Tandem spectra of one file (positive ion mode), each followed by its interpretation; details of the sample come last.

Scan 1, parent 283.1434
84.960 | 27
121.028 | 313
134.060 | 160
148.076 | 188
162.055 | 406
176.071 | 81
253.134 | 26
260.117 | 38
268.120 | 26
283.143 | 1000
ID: Tentatively N-[4-[4-(dimethylamino)benzoyl]phenyl]acetamide, CC(=O)Nc1ccc(C(=O)c2ccc(N(C)C)cc2)cc1 or a related isomer (C17H18N2O2, [M+H]+). (p = 0.50). RT 4.6 min.
Assigned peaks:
- 121.028: C7H5O2+
- 134.060: C8H8NO+
- 148.076: C9H10NO+
- 162.055: C9H8NO2+
- 176.071: C10H10NO2+
- 253.134: C16H17N2O+
- 283.143: precursor
Structure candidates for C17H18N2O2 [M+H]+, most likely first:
- N-[4-[4-(dimethylamino)benzoyl]phenyl]acetamide, CC(=O)Nc1ccc(C(=O)c2ccc(N(C)C)cc2)cc1 (0.33)
- something else (0.67)

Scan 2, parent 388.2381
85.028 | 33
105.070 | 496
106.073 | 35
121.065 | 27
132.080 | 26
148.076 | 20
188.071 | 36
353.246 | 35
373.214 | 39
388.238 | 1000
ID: Likely formula C25H29N3O ([M+H]+, ion C25H30N3O+). (p = 0.76). RT 5.0 min.
Assigned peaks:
- 105.070: C8H9+
- 121.065: C8H9O+
- 132.080: C9H10N+
- 148.076: C9H10NO+
- 388.238: precursor

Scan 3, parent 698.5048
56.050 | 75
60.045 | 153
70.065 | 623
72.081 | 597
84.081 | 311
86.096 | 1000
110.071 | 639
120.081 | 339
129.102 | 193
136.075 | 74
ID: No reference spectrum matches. No formula scored well. Low-mass fragments fit 136.075 C8H10NO+, 129.102 C6H13N2O+, 120.081 C8H10N+, 110.071 C5H8N3+, 86.096 C5H12N+, 84.081 C5H10N+, 72.081 C4H10N+, 70.065 C4H8N+, 60.045 C2H6NO+, 56.050 C3H6N+. RT 4.6 min.

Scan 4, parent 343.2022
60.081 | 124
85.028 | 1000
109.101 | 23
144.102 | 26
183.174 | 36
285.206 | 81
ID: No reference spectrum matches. Tentative formulas, best first: C20H27N2O3+ (88% of fragment height). Low-mass fragments fit 85.028 C4H5O2+, 60.081 C3H10N+. RT 5.3 min.

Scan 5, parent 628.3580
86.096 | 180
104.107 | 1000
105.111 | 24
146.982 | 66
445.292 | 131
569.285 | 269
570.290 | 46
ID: A weak lead: PC 22:2;O, C30H56NO9P, [M+Na]+. (p = 0.55). RT 4.8 min.
Assigned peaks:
- 86.096: C5H12N+
- 104.107: C5H14NO+
- 146.982: C2H5NaO4P+
- 569.285: C27H47NaO9P+

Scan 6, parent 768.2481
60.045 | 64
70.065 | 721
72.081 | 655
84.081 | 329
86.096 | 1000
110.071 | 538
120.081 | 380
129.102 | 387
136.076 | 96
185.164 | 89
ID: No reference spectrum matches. No formula scored well. Low-mass fragments fit 136.076 C8H10NO+, 129.102 C6H13N2O+, 120.081 C8H10N+, 110.071 C5H8N3+, 86.096 C5H12N+, 84.081 C5H10N+, 72.081 C4H10N+, 70.065 C4H8N+, 60.045 C2H6NO+. RT 4.7 min.

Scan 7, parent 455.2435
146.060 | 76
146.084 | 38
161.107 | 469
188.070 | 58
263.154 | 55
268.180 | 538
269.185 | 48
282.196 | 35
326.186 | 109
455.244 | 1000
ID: Likely formula C28H30N4O2 ([M+H]+, ion C28H31N4O2+). (p = 0.77). RT 4.8 min.
Assigned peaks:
- 146.060: C9H8NO+
- 161.107: C10H13N2+
- 188.070: C11H10NO2+
- 263.154: C18H19N2+
- 268.180: C17H22N3+
- 282.196: C18H24N3+
- 326.186: C19H24N3O2+
- 455.244: precursor

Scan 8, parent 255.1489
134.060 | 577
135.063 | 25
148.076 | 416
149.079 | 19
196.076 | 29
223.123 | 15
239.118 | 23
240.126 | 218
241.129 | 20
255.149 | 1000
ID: [M+H]+ of C16H18N2O; best candidate, uncertain: N,N-dimethyl-4-[4-(methylamino)benzoyl]aniline, CNc1ccc(C(=O)c2ccc(N(C)C)cc2)cc1. (p = 0.64). RT 4.9 min.
Assigned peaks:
- 134.060: C8H8NO+
- 148.076: C9H10NO+
- 196.076: C13H10NO+
- 239.118: C15H15N2O+
- 240.126: C15H16N2O+•
- 255.149: precursor
Structure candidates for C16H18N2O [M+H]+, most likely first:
- N,N-dimethyl-4-[4-(methylamino)benzoyl]aniline, CNc1ccc(C(=O)c2ccc(N(C)C)cc2)cc1 (0.64)
- something else (0.36)

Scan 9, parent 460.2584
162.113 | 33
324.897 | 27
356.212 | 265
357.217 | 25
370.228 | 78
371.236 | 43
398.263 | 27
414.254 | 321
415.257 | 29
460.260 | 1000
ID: Best ion formula, uncertain: C28H34N3O3+. (p = 0.66). RT 5.0 min.
Assigned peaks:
- 162.113: C7H16NO3+
- 356.212: C24H26N3+
- 370.228: C25H28N3+
- 371.236: C27H31O+
- 414.254: C27H32N3O+
- 460.260: precursor

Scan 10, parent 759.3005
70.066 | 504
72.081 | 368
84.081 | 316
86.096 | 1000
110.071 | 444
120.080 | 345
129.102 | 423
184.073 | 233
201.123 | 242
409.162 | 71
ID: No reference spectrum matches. No formula scored well. Low-mass fragments fit 129.102 C6H13N2O+, 120.080 C8H10N+, 110.071 C5H8N3+, 86.096 C5H12N+, 84.081 C5H10N+, 72.081 C4H10N+, 70.066 C4H8N+. RT 5.0 min.

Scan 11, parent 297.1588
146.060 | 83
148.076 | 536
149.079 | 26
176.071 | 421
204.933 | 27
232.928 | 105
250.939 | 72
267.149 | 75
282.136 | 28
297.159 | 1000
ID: Likely formula C18H20N2O2 ([M+H]+, ion C18H21N2O2+). (p = 0.81). RT 5.2 min.
Assigned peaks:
- 146.060: C9H8NO+
- 148.076: C9H10NO+
- 176.071: C10H10NO2+
- 267.149: C17H19N2O+
- 297.159: precursor

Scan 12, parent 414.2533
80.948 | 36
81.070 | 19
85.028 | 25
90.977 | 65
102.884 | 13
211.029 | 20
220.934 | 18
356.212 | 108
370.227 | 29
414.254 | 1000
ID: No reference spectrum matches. No formula scored well. Low-mass fragments fit 85.028 C4H5O2+, 81.070 C6H9+. RT 5.2 min.

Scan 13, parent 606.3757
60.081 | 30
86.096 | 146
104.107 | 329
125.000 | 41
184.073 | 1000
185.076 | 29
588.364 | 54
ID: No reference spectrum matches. Tentative formulas, best first: C30H57NO9P+ (94% of fragment height); C35H53NNaO6+ (94% of fragment height). Top candidate: [M+H]+ of C30H56NO9P. Assuming C30H57NO9P+: fragment formulas: 588.364 C30H55NO8P+, 184.073 C5H15NO4P+, 125.000 C2H6O4P+, 104.107 C5H14NO+, 86.096 C5H12N+. RT 4.7 min.

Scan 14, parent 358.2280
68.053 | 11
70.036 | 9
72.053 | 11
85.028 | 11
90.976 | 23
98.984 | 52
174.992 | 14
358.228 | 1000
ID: Best ion formula, uncertain: C24H28N3+. This scan alone may not settle the call. RT 5.3 min.

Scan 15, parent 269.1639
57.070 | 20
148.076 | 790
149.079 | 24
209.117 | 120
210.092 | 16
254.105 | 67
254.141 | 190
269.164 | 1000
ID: [M+H]+ of C17H20N2O; probably Michler`s ketone, CN(C)c1ccc(C(=O)c2ccc(N(C)C)cc2)cc1 or a near isomer. Class: Benzene and substituted derivatives. (p = 0.86). RT 5.2 min.
Assigned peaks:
- 148.076: C9H10NO+
- 254.141: C16H18N2O+•
- 269.164: precursor
Structure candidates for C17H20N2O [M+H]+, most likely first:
- Michler`s ketone, CN(C)c1ccc(C(=O)c2ccc(N(C)C)cc2)cc1 (0.47)
- something else (0.53)
